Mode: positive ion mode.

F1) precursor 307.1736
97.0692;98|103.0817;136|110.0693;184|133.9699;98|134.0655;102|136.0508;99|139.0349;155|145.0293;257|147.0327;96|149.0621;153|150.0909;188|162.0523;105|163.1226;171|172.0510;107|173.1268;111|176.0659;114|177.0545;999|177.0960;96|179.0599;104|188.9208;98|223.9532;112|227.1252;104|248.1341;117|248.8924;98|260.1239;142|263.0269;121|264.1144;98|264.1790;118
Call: By mass alone: 163.1226 C10H15N2+. RT 188 s.

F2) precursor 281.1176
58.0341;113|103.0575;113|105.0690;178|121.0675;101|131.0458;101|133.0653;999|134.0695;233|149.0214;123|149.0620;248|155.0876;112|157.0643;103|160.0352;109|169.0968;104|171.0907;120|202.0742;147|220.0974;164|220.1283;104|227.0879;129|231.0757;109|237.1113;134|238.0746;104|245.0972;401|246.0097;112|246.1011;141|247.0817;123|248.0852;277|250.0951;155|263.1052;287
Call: Composition C18H17O3+; not identified further. Much of the strong signal is not assigned to this ion. RT 360 s.

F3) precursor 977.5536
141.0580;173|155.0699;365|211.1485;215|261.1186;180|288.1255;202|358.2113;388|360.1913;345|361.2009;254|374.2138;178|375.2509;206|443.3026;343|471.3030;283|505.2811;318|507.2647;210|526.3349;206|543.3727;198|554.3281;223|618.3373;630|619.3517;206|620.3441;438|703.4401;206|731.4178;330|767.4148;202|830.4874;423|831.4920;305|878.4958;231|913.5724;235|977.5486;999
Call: Ion C51H77N8O9S+, likely [M+H]+ of C51H76N8O9S; structure open. RT 528 s.
Ranked candidates for C51H76N8O9S [M+H]+: CCC(C)C1N=C(O)C(Cc2ccccc2)N=C(O)C(CC(C)C)N=C(O)C2CCCN2C(=O)C(Cc2ccccc2)N=C(O)C(C(C)C)N=C(O)C(CC(C)C)N=C(O)C(CC[S+](C)[O-])N=C1O 43%; Cyclolinopeptide E, CCC(C)C1NC(=O)C(Cc2ccccc2)NC(=O)C(C(C)CC)NC(=O)C2CCCN2C(=O)C(Cc2ccccc2)NC(=O)C(C(C)C)NC(=O)C(C(C)CC)NC(=O)C(CC[S+](C)[O-])NC1=O 12%; other 45%
Assigned peaks: 141.0580 C10H7N+•; 155.0699 C8H11O3+; 211.1485 C16H19+; 977.5486 precursor

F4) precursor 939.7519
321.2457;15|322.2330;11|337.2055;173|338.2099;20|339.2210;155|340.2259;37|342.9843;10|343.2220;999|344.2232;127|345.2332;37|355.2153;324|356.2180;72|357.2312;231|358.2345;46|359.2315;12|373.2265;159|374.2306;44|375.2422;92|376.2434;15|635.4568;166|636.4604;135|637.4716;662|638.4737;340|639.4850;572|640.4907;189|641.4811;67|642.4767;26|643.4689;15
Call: Ion formula probably C54H104N2O8P+. RT 638 s.
Assigned peaks: 343.2220 C17H31N2O5+; 355.2153 C18H32N2O3P+; 636.4604 C33H67NO8P+; 637.4716 C36H66N2O5P+; 638.4737 C33H69NO8P+

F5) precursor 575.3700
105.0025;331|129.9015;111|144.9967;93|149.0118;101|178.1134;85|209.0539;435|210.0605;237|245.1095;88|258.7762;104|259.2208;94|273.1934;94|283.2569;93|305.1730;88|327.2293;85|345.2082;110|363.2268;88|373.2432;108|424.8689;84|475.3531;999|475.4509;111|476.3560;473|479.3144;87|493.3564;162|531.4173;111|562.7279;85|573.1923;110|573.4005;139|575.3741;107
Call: Ion formula probably C35H52NaO5+. Another ion of the same compound would help confirm this. Much of the strong signal is not assigned to this ion. RT 865 s.

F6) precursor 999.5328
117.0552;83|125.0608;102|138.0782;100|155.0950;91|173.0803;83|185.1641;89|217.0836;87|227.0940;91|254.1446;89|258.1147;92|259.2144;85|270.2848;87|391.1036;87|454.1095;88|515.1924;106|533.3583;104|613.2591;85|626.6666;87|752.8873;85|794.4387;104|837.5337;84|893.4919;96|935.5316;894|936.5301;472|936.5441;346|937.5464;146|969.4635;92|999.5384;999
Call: Ion formula probably C51H76N8NaO9S+. RT 529 s.
Assigned peaks: 117.0552 C5H9O3+; 125.0608 C7H9O2+; 138.0782 C5H8N5+; 259.2144 C15H28N2Na+; 936.5301 C49H74N7O9S+ (loss of C2H2NNa); 999.5384 precursor

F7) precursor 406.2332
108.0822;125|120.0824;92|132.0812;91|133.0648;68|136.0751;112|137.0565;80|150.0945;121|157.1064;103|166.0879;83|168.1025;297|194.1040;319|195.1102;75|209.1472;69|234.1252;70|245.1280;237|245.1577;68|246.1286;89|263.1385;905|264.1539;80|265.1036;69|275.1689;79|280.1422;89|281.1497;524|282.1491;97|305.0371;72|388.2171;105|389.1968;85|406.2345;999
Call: By mass alone: 168.1025 C9H14NO2+, 132.0812 C9H10N+. RT 258 s.

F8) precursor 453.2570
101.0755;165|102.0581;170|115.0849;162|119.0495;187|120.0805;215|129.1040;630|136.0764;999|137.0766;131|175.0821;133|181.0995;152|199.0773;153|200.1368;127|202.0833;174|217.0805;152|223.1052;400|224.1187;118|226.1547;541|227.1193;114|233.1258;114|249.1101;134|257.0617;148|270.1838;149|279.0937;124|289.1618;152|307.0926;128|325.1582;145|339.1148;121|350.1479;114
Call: By mass alone: 136.0764 C8H10NO+, 120.0805 C8H10N+. RT 222 s.

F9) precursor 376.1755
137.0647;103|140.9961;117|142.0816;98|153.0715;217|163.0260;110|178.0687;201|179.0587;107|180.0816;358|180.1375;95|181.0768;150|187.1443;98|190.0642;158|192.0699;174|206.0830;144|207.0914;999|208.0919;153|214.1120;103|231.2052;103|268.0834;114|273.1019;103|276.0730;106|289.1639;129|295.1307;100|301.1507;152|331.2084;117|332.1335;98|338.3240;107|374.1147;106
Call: Ion formula probably C21H22N5O2+. A better scan would help confirm this. RT 402 s.

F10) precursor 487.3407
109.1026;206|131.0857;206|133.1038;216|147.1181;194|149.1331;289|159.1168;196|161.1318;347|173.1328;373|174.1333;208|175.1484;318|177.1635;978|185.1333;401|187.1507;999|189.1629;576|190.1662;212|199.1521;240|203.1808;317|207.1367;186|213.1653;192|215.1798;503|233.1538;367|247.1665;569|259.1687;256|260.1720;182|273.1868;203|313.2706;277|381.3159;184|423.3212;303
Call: By mass alone: 173.1328 C13H17+, 159.1168 C12H15+, 149.1331 C11H17+, 131.0857 C10H11+. RT 575 s.

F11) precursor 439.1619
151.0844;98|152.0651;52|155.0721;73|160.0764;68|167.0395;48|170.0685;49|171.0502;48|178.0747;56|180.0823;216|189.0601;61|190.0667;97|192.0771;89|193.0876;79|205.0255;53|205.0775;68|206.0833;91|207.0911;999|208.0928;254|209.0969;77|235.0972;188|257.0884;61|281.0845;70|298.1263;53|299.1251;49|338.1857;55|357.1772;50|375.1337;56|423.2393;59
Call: Ion C23H19N8O2+, likely [M+H]+ of C23H18N8O2; structure open. RT 319 s.
Ranked candidates for C23H18N8O2 [M+H]+: CC#COc1n[nH]c(=O)c2nc(C)n(Cc3ccc(-c4ccccc4-c4nn[nH]n4)cc3)c12 22%; other 78%
Assigned peaks: 160.0764 C10H10NO+; 192.0771 C9H10N3O2+; 207.0911 C14H11N2+; 235.0972 C14H11N4+; 257.0884 C10H9N8O+

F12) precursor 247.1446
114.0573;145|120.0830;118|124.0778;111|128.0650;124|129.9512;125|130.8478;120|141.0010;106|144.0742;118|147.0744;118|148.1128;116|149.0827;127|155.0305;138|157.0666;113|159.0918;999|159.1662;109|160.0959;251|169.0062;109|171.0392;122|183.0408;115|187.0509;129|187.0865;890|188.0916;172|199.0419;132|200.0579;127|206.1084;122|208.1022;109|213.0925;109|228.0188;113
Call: By mass alone: 159.0918 C10H11N2+, 148.1128 C10H14N+. RT 263 s.

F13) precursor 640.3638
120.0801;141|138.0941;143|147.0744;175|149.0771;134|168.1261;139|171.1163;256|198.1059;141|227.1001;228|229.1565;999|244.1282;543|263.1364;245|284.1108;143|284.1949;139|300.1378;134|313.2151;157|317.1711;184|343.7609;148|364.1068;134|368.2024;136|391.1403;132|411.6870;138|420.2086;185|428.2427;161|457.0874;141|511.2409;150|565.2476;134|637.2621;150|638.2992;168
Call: By mass alone: 171.1163 C13H15+, 120.0801 C8H10N+. RT 262 s.

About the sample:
Source: Homo sapiens
Instrument: maXis
Study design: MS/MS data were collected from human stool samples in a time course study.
Material: stool
Method: maXis instrument, MS/MS
Project: Human Stool Study from Human Stool
